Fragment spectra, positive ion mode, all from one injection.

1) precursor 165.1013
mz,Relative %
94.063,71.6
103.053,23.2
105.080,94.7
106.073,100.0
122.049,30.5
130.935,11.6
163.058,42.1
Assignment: Tentative composition C7H14N2NaO+. This ion alone may not settle the call. Observed at 288 s.

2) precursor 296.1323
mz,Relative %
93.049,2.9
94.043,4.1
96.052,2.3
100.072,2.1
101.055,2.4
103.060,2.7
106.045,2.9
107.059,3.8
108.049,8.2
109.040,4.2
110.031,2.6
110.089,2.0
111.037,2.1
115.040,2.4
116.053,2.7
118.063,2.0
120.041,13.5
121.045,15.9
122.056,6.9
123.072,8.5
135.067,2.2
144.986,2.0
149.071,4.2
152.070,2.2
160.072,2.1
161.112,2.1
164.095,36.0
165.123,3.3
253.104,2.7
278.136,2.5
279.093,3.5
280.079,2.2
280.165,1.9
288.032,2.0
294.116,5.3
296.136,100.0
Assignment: [M+H]+ of C12H17N5O4; best candidate, uncertain: N6,N6-Dimethyladenosine, CN(C)c1ncnc2c1ncn2C1OC(CO)C(O)C1O. This scan alone may not settle the call. Observed at 281 s.
Structure candidates for C12H17N5O4 [M+H]+, most likely first: 0.53 N6,N6-Dimethyladenosine, CN(C)c1ncnc2c1ncn2C1OC(CO)C(O)C1O; 0.47 other
Peak assignments: 107.059 = C6H7N2+; 109.040 = C5H5N2O+; 118.063 = C8H8N+; 135.067 = C6H7N4+; 149.071 = C8H9N2O+; 152.070 = C8H10NO2+; 160.072 = C5H10N3O3+; 296.136 = precursor

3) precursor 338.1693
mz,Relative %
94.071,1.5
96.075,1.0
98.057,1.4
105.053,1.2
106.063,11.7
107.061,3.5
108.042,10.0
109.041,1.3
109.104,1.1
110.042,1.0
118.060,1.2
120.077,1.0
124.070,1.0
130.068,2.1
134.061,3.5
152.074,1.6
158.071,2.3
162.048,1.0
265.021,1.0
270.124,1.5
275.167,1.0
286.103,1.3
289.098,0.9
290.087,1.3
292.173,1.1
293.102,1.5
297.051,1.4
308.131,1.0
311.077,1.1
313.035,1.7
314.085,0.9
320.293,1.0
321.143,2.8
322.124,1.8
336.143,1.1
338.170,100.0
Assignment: Precursor loses NH3 to 321.143. Fragments with one fitting formula: 105.053 C4H9O3+. Tentative formulas, best first: C16H24N3O5+, score 0.29; C14H29NO6P+, score 0.11. Observed at 282 s.

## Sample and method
Organism: Bacteria (unidentified marine isolate)
Acquired on: micrOTOF-Q II
Study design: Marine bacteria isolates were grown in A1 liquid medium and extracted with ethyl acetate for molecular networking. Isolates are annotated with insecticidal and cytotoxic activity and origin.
Insecticidal activity class: C
Extract: ethyl acetate
Method: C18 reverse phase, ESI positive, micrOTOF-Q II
Medium: A1 liquid medium
Material: bacterial culture extract
Title: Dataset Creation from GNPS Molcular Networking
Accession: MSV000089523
